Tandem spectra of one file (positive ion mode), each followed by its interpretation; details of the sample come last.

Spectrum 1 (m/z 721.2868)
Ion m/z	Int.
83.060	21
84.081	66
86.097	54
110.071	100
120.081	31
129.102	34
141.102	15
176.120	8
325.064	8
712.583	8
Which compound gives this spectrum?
By mass alone: 141.102 C7H13N2O+, 129.102 C6H13N2O+, 120.081 C8H10N+, 110.071 C5H8N3+, 86.097 C5H12N+, 84.081 C5H10N+, 83.060 C4H7N2+. Possible markers: 120.081 (phenylalanine immonium), 110.071 (histidine immonium), 86.097 (leucine or isoleucine immonium). The spectrum may be mixed. Observed at 17.5 min. Collision energy 50.

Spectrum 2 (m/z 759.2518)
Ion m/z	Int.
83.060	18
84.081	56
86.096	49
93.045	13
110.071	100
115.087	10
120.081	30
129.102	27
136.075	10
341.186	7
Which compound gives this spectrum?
By mass alone: 129.102 C6H13N2O+, 120.081 C8H10N+, 115.087 C5H11N2O+, 110.071 C5H8N3+, 93.045 C5H5N2+, 86.096 C5H12N+, 84.081 C5H10N+, 83.060 C4H7N2+. Possible markers: 120.081 (phenylalanine immonium), 110.071 (histidine immonium), 86.096 (leucine or isoleucine immonium). The spectrum may be mixed. Observed at 17.5 min. Collision energy 50.

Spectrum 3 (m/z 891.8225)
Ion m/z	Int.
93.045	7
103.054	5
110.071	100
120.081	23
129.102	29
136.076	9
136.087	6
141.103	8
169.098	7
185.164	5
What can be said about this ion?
By mass alone: 141.103 C7H13N2O+, 136.087 C7H10N3+, 136.076 C8H10NO+, 129.102 C6H13N2O+, 120.081 C8H10N+, 110.071 C5H8N3+, 103.054 C8H7+, 93.045 C5H5N2+. Possible markers: 120.081 (phenylalanine immonium), 110.071 (histidine immonium). The spectrum may be mixed. Observed at 17.5 min. Collision energy 50.

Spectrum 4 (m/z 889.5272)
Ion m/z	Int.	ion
93.044	13	C5H5N2+
110.071	100	C5H8N3+
111.074	14
112.021	13
120.081	36	C8H10N+
129.102	40	C6H13N2O+
141.102	14	C7H13N2O+
318.716	14
820.188	16
Best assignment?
Ion C46H69N10O8+, likely [M+H]+ of C46H68N10O8; structure open. Estimated probability 0.74. Observed at 17.5 min. Collision energy 50.

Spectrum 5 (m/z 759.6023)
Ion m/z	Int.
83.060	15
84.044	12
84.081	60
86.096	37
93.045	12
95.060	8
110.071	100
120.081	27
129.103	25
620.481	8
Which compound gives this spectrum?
By mass alone: 120.081 C8H10N+, 110.071 C5H8N3+, 95.060 C5H7N2+, 93.045 C5H5N2+, 86.096 C5H12N+, 84.081 C5H10N+, 84.044 C4H6NO+, 83.060 C4H7N2+. Possible markers: 120.081 (phenylalanine immonium), 110.071 (histidine immonium), 86.096 (leucine or isoleucine immonium). The spectrum may be mixed. Observed at 17.5 min. Collision energy 50.

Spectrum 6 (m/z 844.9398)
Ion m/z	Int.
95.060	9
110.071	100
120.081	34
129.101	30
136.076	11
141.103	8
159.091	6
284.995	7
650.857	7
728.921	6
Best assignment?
By mass alone: 136.076 C8H10NO+, 120.081 C8H10N+, 110.071 C5H8N3+, 95.060 C5H7N2+. Possible markers: 120.081 (phenylalanine immonium), 110.071 (histidine immonium). The spectrum may be mixed. Observed at 17.5 min. Collision energy 50.

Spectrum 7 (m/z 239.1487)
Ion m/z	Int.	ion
89.060	100	C4H9O2+
131.118	35
159.062	37
Annotation?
Ion C10H23O6+, likely [M+H]+ of C10H22O6; structure open. Estimated probability 0.79. Observed at 17.5 min. Collision energy 50.
Ranked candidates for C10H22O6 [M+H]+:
  0.48 pentaethylene glycol, OCCOCCOCCOCCOCCO
  0.52 other

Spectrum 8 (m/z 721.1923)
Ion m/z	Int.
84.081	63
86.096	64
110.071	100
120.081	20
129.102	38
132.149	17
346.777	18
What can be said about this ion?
By mass alone: 132.149 C6H18N3+, 129.102 C6H13N2O+, 120.081 C8H10N+, 86.096 C5H12N+, 84.081 C5H10N+. Possible markers: 120.081 (phenylalanine immonium), 86.096 (leucine or isoleucine immonium), 84.081 (lysine or pipecolate immonium). The spectrum may be mixed. Observed at 17.5 min. Collision energy 50.

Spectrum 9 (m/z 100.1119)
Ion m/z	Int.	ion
55.054	16	C4H7+ loss of C2H7N
72.081	9	C4H10N+ loss of C2H4
82.065	5
83.086	8	C6H11+ loss of NH3
100.112	100	C6H14N+ (precursor)
What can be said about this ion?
Ion C6H14N+, likely [M+H]+ of C6H13N; structure open. Estimated probability 0.87. The spectrum may be mixed. Observed at 17.5 min. Collision energy 50.
Ranked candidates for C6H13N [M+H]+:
  0.12 Cyclohexylamine, NC1CCCCC1
  0.04 2,2,3,3-tetramethylaziridine, CC1(C)NC1(C)C
  0.84 other

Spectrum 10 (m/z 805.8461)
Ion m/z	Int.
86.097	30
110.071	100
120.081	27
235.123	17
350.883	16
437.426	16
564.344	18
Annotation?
By mass alone: 120.081 C8H10N+, 110.071 C5H8N3+, 86.097 C5H12N+. Possible markers: 120.081 (phenylalanine immonium), 110.071 (histidine immonium), 86.097 (leucine or isoleucine immonium). The spectrum may be mixed. Observed at 17.5 min. Collision energy 50.

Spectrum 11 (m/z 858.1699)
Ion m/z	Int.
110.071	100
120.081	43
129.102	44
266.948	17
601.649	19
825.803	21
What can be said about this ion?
By mass alone: 129.102 C6H13N2O+, 120.081 C8H10N+, 110.071 C5H8N3+. Possible markers: 120.081 (phenylalanine immonium), 110.071 (histidine immonium). The spectrum may be mixed. Observed at 17.5 min. Collision energy 50.

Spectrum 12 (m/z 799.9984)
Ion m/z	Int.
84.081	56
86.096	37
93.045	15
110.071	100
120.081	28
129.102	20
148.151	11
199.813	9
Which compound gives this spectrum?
By mass alone: 129.102 C6H13N2O+, 120.081 C8H10N+, 110.071 C5H8N3+, 93.045 C5H5N2+, 86.096 C5H12N+, 84.081 C5H10N+. Possible markers: 120.081 (phenylalanine immonium), 110.071 (histidine immonium), 86.096 (leucine or isoleucine immonium). The spectrum may be mixed. Observed at 17.5 min. Collision energy 50.

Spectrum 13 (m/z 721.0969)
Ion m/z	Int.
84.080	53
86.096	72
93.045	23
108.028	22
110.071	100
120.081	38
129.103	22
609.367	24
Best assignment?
By mass alone: 120.081 C8H10N+, 110.071 C5H8N3+, 93.045 C5H5N2+, 86.096 C5H12N+, 84.080 C5H10N+. Possible markers: 120.081 (phenylalanine immonium), 110.071 (histidine immonium), 86.096 (leucine or isoleucine immonium). The spectrum may be mixed. Observed at 17.5 min. Collision energy 50.

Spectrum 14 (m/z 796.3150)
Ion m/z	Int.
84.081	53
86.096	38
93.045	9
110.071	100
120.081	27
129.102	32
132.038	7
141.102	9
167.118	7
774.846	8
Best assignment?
By mass alone: 167.118 C9H15N2O+, 141.102 C7H13N2O+, 129.102 C6H13N2O+, 120.081 C8H10N+, 110.071 C5H8N3+, 93.045 C5H5N2+, 86.096 C5H12N+, 84.081 C5H10N+. Possible markers: 120.081 (phenylalanine immonium), 110.071 (histidine immonium), 86.096 (leucine or isoleucine immonium). The spectrum may be mixed. Observed at 17.5 min. Collision energy 50.

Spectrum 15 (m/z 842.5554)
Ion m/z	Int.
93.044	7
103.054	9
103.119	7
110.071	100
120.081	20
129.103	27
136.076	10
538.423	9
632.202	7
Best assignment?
By mass alone: 136.076 C8H10NO+, 129.103 C6H13N2O+, 120.081 C8H10N+, 110.071 C5H8N3+, 103.054 C8H7+. Possible markers: 120.081 (phenylalanine immonium), 110.071 (histidine immonium). The spectrum may be mixed. Observed at 17.5 min. Collision energy 50.

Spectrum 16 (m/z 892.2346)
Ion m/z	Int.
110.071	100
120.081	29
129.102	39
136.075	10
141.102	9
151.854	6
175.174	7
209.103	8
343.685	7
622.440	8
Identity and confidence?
By mass alone: 141.102 C7H13N2O+, 136.075 C8H10NO+, 129.102 C6H13N2O+, 120.081 C8H10N+, 110.071 C5H8N3+. Possible markers: 120.081 (phenylalanine immonium), 110.071 (histidine immonium). The spectrum may be mixed. Observed at 17.5 min. Collision energy 50.

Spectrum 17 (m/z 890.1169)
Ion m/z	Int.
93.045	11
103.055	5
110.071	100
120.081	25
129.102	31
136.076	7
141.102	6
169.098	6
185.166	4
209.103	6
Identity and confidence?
By mass alone: 141.102 C7H13N2O+, 136.076 C8H10NO+, 129.102 C6H13N2O+, 120.081 C8H10N+, 110.071 C5H8N3+, 93.045 C5H5N2+. Possible markers: 120.081 (phenylalanine immonium), 110.071 (histidine immonium). The spectrum may be mixed. Observed at 17.5 min. Collision energy 50.

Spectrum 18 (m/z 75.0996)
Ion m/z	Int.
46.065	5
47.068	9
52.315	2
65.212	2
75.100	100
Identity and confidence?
Ion formula C4H12N+; adduct and structure open. What was isolated is the M+1 isotope of that ion. Observed at 17.5 min. Collision energy 50.

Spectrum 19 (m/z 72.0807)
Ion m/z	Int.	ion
41.219	5
44.050	15	C2H6N+ loss of C2H4
46.331	5
48.751	5
55.054	39	C4H7+ loss of NH3
72.081	100	C4H10N+ (precursor)
Best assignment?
Ion C4H10N+, likely [M+H]+ of C4H9N; structure open. Estimated probability 0.88. Observed at 17.5 min. Collision energy 50.
Ranked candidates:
  0.22 Pyrrolidine, C1CCNC1 as [M+H]+
  0.03 1-aminobutan-2-ol, CCC(O)CN as [M+H-H2O]+
  0.75 other

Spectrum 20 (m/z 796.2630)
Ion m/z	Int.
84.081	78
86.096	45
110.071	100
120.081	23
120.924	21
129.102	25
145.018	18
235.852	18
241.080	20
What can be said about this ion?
By mass alone: 129.102 C6H13N2O+, 110.071 C5H8N3+, 86.096 C5H12N+, 84.081 C5H10N+. Possible markers: 110.071 (histidine immonium), 86.096 (leucine or isoleucine immonium), 84.081 (lysine or pipecolate immonium). The spectrum may be mixed. Observed at 17.5 min. Collision energy 50.

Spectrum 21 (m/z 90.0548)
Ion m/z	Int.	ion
44.049	100	C2H6N+ loss of CH2O2
47.879	10
60.323	9
72.081	51
76.511	10
Identity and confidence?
Tentatively Alanine, CC(N)C(=O)O (C3H7NO2, [M+H]+). Likely class: Carboxylic acids and derivatives. Estimated probability 0.50. Observed at 17.5 min. Collision energy 50.
Ranked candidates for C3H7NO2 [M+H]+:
  0.50 Alanine, CC(N)C(=O)O
  0.13 Sarcosine, CNCC(=O)O
  0.37 other

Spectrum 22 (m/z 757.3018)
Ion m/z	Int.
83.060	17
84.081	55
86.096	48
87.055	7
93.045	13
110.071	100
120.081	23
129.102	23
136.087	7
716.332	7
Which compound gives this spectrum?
By mass alone: 129.102 C6H13N2O+, 120.081 C8H10N+, 110.071 C5H8N3+, 93.045 C5H5N2+, 86.096 C5H12N+, 84.081 C5H10N+, 83.060 C4H7N2+. Possible markers: 120.081 (phenylalanine immonium), 110.071 (histidine immonium), 86.096 (leucine or isoleucine immonium). The spectrum may be mixed. Observed at 17.5 min. Collision energy 50.

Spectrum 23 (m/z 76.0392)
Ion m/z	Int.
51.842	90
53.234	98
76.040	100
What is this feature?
Ion formula C2H6NO2+; adduct and structure open. This scan alone may not settle the call. Some main peaks are unassigned, so the spectrum may be mixed. Observed at 17.5 min. Collision energy 50.

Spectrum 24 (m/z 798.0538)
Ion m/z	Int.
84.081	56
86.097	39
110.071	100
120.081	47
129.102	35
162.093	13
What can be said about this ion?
By mass alone: 129.102 C6H13N2O+, 110.071 C5H8N3+, 86.097 C5H12N+, 84.081 C5H10N+. Possible markers: 110.071 (histidine immonium), 86.097 (leucine or isoleucine immonium), 84.081 (lysine or pipecolate immonium). Observed at 17.5 min. Collision energy 50.

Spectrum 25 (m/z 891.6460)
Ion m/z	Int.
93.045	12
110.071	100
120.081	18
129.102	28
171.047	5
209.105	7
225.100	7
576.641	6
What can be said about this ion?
By mass alone: 129.102 C6H13N2O+, 120.081 C8H10N+, 110.071 C5H8N3+, 93.045 C5H5N2+. Possible markers: 120.081 (phenylalanine immonium), 110.071 (histidine immonium). The spectrum may be mixed. Observed at 17.5 min. Collision energy 50.

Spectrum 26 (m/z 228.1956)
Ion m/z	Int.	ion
55.054	69	C4H7+
56.825	52
95.085	100	C7H11+
141.336	42
152.777	50
Identity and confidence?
Ion formula C13H26NO2+; adduct and structure open. This scan alone may not settle the call. Estimated probability 0.97. Observed at 17.5 min. Collision energy 50.

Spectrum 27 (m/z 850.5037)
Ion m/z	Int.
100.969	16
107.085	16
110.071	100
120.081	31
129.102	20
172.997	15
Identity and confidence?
By mass alone: 129.102 C6H13N2O+, 110.071 C5H8N3+. Possible markers: 110.071 (histidine immonium). The spectrum may be mixed. Observed at 17.5 min. Collision energy 50.

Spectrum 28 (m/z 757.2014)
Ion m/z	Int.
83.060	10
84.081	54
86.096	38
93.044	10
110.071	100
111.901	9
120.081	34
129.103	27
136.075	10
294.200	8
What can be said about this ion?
By mass alone: 110.071 C5H8N3+, 93.044 C5H5N2+, 86.096 C5H12N+, 84.081 C5H10N+, 83.060 C4H7N2+. Possible markers: 110.071 (histidine immonium), 86.096 (leucine or isoleucine immonium), 84.081 (lysine or pipecolate immonium). The spectrum may be mixed. Observed at 17.6 min. Collision energy 50.

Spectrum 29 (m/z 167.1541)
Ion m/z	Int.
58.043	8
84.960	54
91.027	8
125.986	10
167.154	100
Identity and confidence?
Ion formula probably C10H19N2+. The spectrum may be mixed. Observed at 17.6 min. Collision energy 50.

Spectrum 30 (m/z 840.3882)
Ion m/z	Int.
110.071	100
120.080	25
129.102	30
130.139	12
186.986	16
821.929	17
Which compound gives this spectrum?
By mass alone: 129.102 C6H13N2O+, 120.080 C8H10N+, 110.071 C5H8N3+. Possible markers: 120.080 (phenylalanine immonium), 110.071 (histidine immonium). The spectrum may be mixed. Observed at 17.6 min. Collision energy 50.

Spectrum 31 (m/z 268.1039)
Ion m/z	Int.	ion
58.090	9
136.062	100	C5H6N5+
208.145	9
248.232	10
Which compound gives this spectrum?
Ion formula probably C10H14N5O4+. Estimated probability 0.56. Observed at 17.6 min. Collision energy 50.
Ranked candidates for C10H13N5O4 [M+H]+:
  0.15 2-(hydroxymethyl)-5-(2-imino-1H-purin-9-yl)oxolane-3,4-diol, N=c1nc2c(c[nH]1)ncn2C1OC(CO)C(O)C1O
  0.85 other

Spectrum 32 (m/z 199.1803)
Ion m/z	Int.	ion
54.944	19
74.097	100	C4H12N+
74.946	21
84.899	18
What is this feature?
Ion C11H23N2O+, likely [M+H]+ of C11H22N2O; structure open. Estimated probability 0.72. Observed at 17.6 min. Collision energy 50.

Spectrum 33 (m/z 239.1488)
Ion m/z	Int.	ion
62.145	28
83.150	29
89.060	100	C4H9O2+
Best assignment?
Ion formula C10H23O6+; adduct and structure open. This scan alone may not settle the call. Estimated probability 0.91. Observed at 17.6 min. Collision energy 50.
Ranked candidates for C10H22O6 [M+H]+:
  0.36 pentaethylene glycol, OCCOCCOCCOCCOCCO
  0.64 other

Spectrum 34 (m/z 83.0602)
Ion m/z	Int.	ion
40.737	3
42.034	100	C2H4N+ loss of C2H3N
80.812	3
83.060	26	C4H7N2+ (precursor)
Annotation?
Ion formula C4H7N2+; adduct and structure open. This scan alone may not settle the call. Estimated probability 0.98. Observed at 17.6 min. Collision energy 50.

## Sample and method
MS platform: Thermo Orbitrap Exploris 240
Run type: pooled QC
Sample: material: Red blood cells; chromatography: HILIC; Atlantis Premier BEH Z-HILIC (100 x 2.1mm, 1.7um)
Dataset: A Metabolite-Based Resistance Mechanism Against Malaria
